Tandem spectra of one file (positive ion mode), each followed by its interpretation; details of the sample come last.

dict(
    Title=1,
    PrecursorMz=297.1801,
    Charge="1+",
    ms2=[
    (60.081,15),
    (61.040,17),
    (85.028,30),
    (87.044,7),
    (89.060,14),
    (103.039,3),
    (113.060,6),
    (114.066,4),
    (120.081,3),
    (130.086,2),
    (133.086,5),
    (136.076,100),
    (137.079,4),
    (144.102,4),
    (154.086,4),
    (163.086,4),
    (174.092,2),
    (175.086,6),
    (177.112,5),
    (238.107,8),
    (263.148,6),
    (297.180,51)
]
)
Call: Tentative formulas, best first: C15H25N2O4+ (score 0.55, explains 85%). If right, neutral C15H24N2O4, [M+H]+. Under C15H25N2O4+: main product ions: 238.107 C12H16NO4+, 144.102 C7H14NO2+, 136.076 C8H10NO+, 113.060 C6H9O2+, 87.044 C4H7O2+, 85.028 C4H5O2+, 60.081 C3H10N+. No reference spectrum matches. It comes off at 129 s.

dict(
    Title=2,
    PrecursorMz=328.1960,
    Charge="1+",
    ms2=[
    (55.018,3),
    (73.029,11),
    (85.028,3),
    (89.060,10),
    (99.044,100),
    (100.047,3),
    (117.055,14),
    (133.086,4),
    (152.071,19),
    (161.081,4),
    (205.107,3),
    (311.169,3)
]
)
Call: Tentatively O=C(O)CCOCCOCCOCCOCCOCCO (C13H26O8, [M+NH4]+). Likely class: Carboxylic acids and derivatives. Confidence 0.57. It comes off at 130 s.
Chance of each structure for C13H26O8 [M+NH4]+: 0.57 O=C(O)CCOCCOCCOCCOCCOCCO; 0.43 something else
Peak assignments: 73.029 C3H5O2+; 89.060 C4H9O2+; 99.044 C5H7O2+; 117.055 C5H9O3+; 152.071 C8H10NO2+ (C5H20O6 lost); 161.081 C7H13O4+ (C6H17NO4 lost)

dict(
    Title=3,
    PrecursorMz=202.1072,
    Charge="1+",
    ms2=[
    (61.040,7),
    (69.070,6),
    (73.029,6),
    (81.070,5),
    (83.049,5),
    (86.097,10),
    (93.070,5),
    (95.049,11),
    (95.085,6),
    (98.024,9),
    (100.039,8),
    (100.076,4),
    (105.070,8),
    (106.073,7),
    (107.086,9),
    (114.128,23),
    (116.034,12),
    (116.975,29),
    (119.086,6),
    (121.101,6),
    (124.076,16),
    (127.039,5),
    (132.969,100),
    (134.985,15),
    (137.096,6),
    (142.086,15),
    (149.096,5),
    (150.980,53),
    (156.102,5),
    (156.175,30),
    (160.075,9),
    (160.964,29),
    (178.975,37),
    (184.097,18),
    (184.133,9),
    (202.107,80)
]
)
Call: Best ion formula, uncertain: C9H16NO4+. This ion alone may not settle the call. Much of the strong signal is not assigned to this ion. It comes off at 130 s.

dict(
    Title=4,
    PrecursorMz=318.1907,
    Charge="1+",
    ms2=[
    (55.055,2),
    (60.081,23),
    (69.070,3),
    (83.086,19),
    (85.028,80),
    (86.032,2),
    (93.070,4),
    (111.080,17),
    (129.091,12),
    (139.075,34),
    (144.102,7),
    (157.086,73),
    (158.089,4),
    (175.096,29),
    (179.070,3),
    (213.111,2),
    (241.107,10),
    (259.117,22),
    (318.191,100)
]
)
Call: Tentatively the lipid CAR 8:1;O2 (C15H27NO6, [M+H]+). Confidence 0.53. It comes off at 131 s.
Peak assignments: 60.081 C3H10N+; 83.086 C6H11+; 85.028 C4H5O2+; 93.070 C7H9+; 111.080 C7H11O+; 129.091 C7H13O2+ (C8H15NO4 lost); 139.075 C8H11O2+ (C7H17NO4 lost); 144.102 C7H14NO2+ (C8H14O4 lost); 157.086 C8H13O3+ (C7H15NO3 lost); 175.096 C8H15O4+ (C7H13NO2 lost); 241.107 C12H17O5+ (C3H11NO lost); 259.117 C12H19O6+ (C3H9N lost); 318.191 precursor

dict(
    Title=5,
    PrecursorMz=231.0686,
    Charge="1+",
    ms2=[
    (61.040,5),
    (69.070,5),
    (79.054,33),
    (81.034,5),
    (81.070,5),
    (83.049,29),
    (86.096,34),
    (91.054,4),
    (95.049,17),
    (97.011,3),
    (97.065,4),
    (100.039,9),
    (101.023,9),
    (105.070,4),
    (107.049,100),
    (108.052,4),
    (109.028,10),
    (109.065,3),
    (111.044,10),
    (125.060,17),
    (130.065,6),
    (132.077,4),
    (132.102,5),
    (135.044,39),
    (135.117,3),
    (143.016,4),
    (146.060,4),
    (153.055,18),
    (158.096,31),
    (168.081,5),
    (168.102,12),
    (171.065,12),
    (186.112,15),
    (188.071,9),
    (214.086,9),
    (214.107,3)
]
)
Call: Small ions: 153.055 C8H9O3+, 130.065 C9H8N+, 125.060 C7H9O2+, 111.044 C6H7O2+, 109.028 C6H5O2+, 107.049 C7H7O+, 101.023 C4H5O3+, 95.049 C6H7O+, 83.049 C5H7O+, 81.070 C6H9+, 79.054 C6H7+, 69.070 C5H9+. Formula: undetermined. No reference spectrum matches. It comes off at 133 s.

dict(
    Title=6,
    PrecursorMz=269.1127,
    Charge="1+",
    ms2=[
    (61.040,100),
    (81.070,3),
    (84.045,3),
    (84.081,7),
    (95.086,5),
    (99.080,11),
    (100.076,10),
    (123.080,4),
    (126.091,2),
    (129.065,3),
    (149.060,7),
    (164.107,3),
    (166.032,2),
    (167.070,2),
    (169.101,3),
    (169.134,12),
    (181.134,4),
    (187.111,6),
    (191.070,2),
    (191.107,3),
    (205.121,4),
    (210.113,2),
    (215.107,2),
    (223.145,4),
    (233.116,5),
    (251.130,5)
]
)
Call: Best ion formula, uncertain: C12H17N2O5+. This ion alone may not settle the call. Confidence 0.57. It comes off at 130 s.
Peak assignments: 84.081 C5H10N+ (C7H7NO5 lost); 95.086 C7H11+ (C5H6N2O5 lost); 99.080 C6H11O+ (C6H6N2O4 lost); 100.076 C5H10NO+ (C7H7NO4 lost); 123.080 C8H11O+ (C4H6N2O4 lost); 149.060 C9H9O2+ (C3H8N2O3 lost); 169.134 C9H17N2O+ (C3O4 lost)

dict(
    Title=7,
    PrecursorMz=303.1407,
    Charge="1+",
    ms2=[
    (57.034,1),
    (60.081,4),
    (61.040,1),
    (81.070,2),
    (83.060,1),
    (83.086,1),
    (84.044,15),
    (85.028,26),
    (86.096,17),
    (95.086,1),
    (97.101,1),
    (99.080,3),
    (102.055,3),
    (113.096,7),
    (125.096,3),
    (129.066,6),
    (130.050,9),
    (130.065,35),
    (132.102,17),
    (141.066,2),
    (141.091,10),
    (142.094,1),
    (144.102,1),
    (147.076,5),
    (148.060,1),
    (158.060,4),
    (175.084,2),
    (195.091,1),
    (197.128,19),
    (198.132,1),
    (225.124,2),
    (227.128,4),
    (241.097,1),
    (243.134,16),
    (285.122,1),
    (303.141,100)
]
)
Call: Small ions: 147.076 C5H11N2O3+, 141.091 C8H13O2+, 132.102 C6H14NO2+, 129.066 C5H9N2O2+, 125.096 C8H13O+, 113.096 C7H13O+, 102.055 C4H8NO2+, 99.080 C6H11O+, 86.096 C5H12N+, 85.028 C4H5O2+, 84.044 C4H6NO+, 60.081 C3H10N+. Possible markers: 86.096 (leucine or isoleucine immonium), 85.028 (the acylcarnitine marker), 84.044 (glutamate or glutamine fragment). Formula: undetermined. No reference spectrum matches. It comes off at 132 s.

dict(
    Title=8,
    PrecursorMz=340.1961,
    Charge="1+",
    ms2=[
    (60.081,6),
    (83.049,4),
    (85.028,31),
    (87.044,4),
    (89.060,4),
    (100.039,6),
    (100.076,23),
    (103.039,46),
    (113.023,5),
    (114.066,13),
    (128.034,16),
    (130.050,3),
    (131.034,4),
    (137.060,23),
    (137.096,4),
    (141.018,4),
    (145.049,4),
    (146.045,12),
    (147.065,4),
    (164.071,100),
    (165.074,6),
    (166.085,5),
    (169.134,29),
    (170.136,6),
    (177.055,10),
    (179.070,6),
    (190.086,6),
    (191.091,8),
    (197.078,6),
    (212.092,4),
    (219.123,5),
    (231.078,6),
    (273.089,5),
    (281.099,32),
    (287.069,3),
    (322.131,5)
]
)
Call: Composition C14H30NO8+; not identified further. This scan alone may not settle the call. Confidence 0.92. It comes off at 136 s.
Peak assignments: 83.049 C5H7O+; 85.028 C4H5O2+; 89.060 C4H9O2+; 103.039 C4H7O3+; 113.023 C5H5O3+; 137.060 C8H9O2+; 141.018 C6H5O4+ (C8H25NO4 lost); 164.071 C9H10NO2+ (C5H20O6 lost); 166.085 C9H12NO2+ (C5H18O6 lost); 177.055 C10H9O3+ (C4H21NO5 lost); 179.070 C10H11O3+ (C4H19NO5 lost); 191.091 C8H15O5+ (C6H15NO3 lost); 219.123 C10H19O5+ (C4H11NO3 lost)

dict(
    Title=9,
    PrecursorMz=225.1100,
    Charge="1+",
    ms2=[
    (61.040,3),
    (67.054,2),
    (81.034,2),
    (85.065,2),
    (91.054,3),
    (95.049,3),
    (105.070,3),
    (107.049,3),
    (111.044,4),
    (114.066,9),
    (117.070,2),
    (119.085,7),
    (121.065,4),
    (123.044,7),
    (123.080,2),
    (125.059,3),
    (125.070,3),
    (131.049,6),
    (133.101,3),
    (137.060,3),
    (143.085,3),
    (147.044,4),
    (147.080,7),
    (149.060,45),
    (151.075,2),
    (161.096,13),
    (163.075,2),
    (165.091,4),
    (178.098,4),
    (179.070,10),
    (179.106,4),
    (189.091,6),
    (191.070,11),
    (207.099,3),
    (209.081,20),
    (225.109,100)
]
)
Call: Composition C10H18NaO4+; not identified further. This ion alone may not settle the call. It comes off at 134 s.

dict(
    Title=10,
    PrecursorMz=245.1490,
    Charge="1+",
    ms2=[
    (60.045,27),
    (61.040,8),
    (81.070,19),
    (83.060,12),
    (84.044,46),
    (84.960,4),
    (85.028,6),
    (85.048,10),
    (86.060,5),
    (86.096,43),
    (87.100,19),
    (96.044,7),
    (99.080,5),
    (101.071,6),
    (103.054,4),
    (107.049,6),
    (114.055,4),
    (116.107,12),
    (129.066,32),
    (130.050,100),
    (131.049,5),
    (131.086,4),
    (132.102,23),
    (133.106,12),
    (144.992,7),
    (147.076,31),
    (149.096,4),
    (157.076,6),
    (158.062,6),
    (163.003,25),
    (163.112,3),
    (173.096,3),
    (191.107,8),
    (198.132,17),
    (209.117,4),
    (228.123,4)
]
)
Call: Tentatively isocaproylglutamine, CC(C)CCC(=O)NC(CCC(N)=O)C(=O)O (C11H20N2O4, [M+H]+). Confidence 0.59. It comes off at 129 s.
Chance of each structure for C11H20N2O4 [M+H]+: 0.59 isocaproylglutamine, CC(C)CCC(=O)NC(CCC(N)=O)C(=O)O; 0.17 hexanoylglutamine, CCCCCC(=O)NC(CCC(N)=O)C(=O)O; 0.24 something else
Peak assignments: 60.045 C2H6NO+ (C9H15NO3 lost); 81.070 C6H9+ (C5H12N2O4 lost); 83.060 C4H7N2+ (C7H14O4 lost); 84.044 C4H6NO+ (C7H15NO3 lost); 85.028 C4H5O2+ (C7H16N2O2 lost); 86.060 C4H8NO+ (C7H13NO3 lost); 86.096 C5H12N+ (C6H9NO4 lost); 96.044 C5H6NO+ (C6H15NO3 lost); 99.080 C6H11O+ (C5H10N2O3 lost); 101.071 C4H9N2O+ (C7H12O3 lost); 103.054 C8H7+ (C3H14N2O4 lost); 107.049 C7H7O+ (C4H14N2O3 lost); 114.055 C5H8NO2+ (C6H13NO2 lost); 116.107 C6H14NO+ (C5H7NO3 lost); 129.066 C5H9N2O2+ (C6H12O2 lost); 130.050 C5H8NO3+ (C6H13NO lost); 131.049 C9H7O+ (C2H14N2O3 lost); 132.102 C6H14NO2+ (C5H7NO2 lost); 147.076 C5H11N2O3+ (C6H10O lost); 157.076 C10H9N2+ (CH12O4 lost)

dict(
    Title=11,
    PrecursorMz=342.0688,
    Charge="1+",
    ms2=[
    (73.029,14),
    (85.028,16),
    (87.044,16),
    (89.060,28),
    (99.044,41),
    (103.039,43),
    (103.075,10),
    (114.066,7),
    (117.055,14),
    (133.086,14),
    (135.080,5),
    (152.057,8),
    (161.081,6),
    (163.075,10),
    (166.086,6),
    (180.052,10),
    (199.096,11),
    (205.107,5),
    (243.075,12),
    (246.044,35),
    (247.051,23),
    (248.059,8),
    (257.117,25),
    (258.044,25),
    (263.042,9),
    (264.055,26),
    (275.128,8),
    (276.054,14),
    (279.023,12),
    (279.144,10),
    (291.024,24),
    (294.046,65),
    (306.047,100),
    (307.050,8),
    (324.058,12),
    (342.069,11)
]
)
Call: Reads as calcium adduct ion (CaC13H20NO5S+). Confidence 0.55. It comes off at 134 s.

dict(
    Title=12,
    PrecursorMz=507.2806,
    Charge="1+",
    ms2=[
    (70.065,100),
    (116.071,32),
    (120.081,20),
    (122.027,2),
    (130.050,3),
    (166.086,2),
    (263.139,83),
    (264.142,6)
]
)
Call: Small ions: 120.081 C8H10N+, 116.071 C5H10NO2+, 70.065 C4H8N+. Possible markers: 120.081 (phenylalanine immonium), 70.065 (proline immonium). Tentative formulas, best first: C25H39N4O7+ (score 0.25, explains 92%). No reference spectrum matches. It comes off at 136 s.

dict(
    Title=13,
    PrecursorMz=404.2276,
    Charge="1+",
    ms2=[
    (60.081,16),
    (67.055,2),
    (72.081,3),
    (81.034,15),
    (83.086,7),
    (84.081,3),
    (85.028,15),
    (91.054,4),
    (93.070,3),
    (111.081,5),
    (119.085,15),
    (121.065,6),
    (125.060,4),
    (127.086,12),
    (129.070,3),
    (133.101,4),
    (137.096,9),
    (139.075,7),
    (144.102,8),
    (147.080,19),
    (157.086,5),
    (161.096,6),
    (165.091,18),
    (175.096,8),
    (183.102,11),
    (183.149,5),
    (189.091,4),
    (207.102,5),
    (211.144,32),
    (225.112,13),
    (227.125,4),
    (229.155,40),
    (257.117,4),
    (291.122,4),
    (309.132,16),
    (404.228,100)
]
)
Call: Best ion formula, uncertain: C19H34NO8+. This scan alone may not settle the call. Confidence 0.79. It comes off at 134 s.
Peak assignments: 67.055 C5H7+; 81.034 C5H5O+; 83.086 C6H11+; 85.028 C4H5O2+; 91.054 C7H7+; 93.070 C7H9+; 111.081 C7H11O+; 119.085 C9H11+; 121.065 C8H9O+; 125.060 C7H9O2+; 129.070 C10H9+; 133.101 C10H13+; 137.096 C9H13O+; 139.075 C8H11O2+; 147.080 C10H11O+; 157.086 C8H13O3+; 161.096 C11H13O+; 165.091 C10H13O2+; 175.096 C8H15O4+; 183.102 C10H15O3+; 189.091 C12H13O2+; 207.102 C12H15O3+ (C7H19NO5 lost); 225.112 C12H17O4+ (C7H17NO4 lost); 257.117 C16H17O3+ (C3H17NO5 lost); 291.122 C16H19O5+ (C3H15NO3 lost); 309.132 C16H21O6+ (C3H13NO2 lost); 404.228 precursor

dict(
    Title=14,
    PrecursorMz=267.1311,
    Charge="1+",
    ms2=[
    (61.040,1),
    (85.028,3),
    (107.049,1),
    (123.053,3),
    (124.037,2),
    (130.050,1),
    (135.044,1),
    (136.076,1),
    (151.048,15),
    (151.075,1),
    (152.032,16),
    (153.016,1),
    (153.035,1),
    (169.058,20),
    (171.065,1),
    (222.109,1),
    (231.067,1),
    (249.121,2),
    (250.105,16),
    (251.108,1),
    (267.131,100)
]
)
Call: Likely hexanoylglutamine, CCCCCC(=O)NC(CCC(N)=O)C(=O)O or a close isomer (C11H20N2O4, [M+Na]+). Likely class: Carboxylic acids and derivatives. Confidence 0.89. It comes off at 134 s.
Chance of each structure for C11H20N2O4 [M+Na]+: 0.36 hexanoylglutamine, CCCCCC(=O)NC(CCC(N)=O)C(=O)O; 0.07 isocaproylglutamine, CC(C)CCC(=O)NC(CCC(N)=O)C(=O)O; 0.57 something else
Peak assignments: 85.028 C4H5O2+ (C7H15N2NaO2 lost); 107.049 C7H7O+ (C4H13N2NaO3 lost); 123.053 C4H8N2NaO+ (C7H12O3 lost); 124.037 C4H7NNaO2+ (C7H13NO2 lost); 130.050 C5H8NO3+ (C6H12NNaO lost); 135.044 C8H7O2+ (C3H13N2NaO2 lost); 136.076 C8H10NO+ (C3H10NNaO3 lost); 151.048 C5H8N2NaO2+ (C6H12O2 lost); 151.075 C9H11O2+ (C2H9N2NaO2 lost); 152.032 C5H7NNaO3+ (C6H13NO lost); 169.058 C5H10N2NaO3+ (C6H10O lost); 222.109 C10H17NNaO3+ (CH3NO lost); 249.121 C11H18N2NaO3+ (H2O lost); 250.105 C11H17NNaO4+ (NH3 lost); 267.131 precursor

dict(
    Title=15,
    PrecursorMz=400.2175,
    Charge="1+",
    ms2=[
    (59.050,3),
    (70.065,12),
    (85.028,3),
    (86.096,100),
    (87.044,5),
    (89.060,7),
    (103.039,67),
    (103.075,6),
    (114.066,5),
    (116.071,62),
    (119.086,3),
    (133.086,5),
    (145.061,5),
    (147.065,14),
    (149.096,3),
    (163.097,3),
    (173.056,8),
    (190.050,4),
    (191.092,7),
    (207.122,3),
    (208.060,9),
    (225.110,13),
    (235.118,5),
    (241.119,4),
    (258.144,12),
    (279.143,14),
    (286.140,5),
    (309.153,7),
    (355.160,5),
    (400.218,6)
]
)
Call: Reads as magnesium adduct ion (MgC18H34NO7+). Confidence 0.54. It comes off at 133 s.

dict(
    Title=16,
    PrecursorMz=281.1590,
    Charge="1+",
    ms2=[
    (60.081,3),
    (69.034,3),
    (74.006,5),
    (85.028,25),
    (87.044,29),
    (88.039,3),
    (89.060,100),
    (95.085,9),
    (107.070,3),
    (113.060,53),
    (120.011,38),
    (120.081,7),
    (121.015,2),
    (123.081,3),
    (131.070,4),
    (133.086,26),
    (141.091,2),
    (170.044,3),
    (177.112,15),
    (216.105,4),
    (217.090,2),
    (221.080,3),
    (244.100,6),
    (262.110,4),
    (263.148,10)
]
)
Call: Ion C12H25O7+, likely [M+H]+ of C12H24O7; structure open. Confidence 0.81. It comes off at 132 s.
Chance of each structure for C12H24O7 [M+H]+: 0.11 OCCOC=COCCOCCOCCOCCO; 0.05 1,4,7,10,13,16-hexaoxacyclooctadecan-2-ol, OC1COCCOCCOCCOCCOCCO1; 0.84 something else
Peak assignments: 85.028 C4H5O2+ (C8H20O5 lost); 87.044 C4H7O2+ (C8H18O5 lost); 89.060 C4H9O2+ (C8H16O5 lost); 95.085 C7H11+ (C5H14O7 lost); 113.060 C6H9O2+ (C6H16O5 lost); 133.086 C6H13O3+ (C6H12O4 lost); 177.112 C8H17O4+ (C4H8O3 lost); 263.148 C12H23O6+ (H2O lost)

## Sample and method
Organism: Homo sapiens
MS platform: Q Exactive
Sample metadata: clinical group: no diabetes, overweight; material: urine; method: C18 RP-UHPLC, positive mode, Q Exactive
Study: IIN - Seed Urine Data
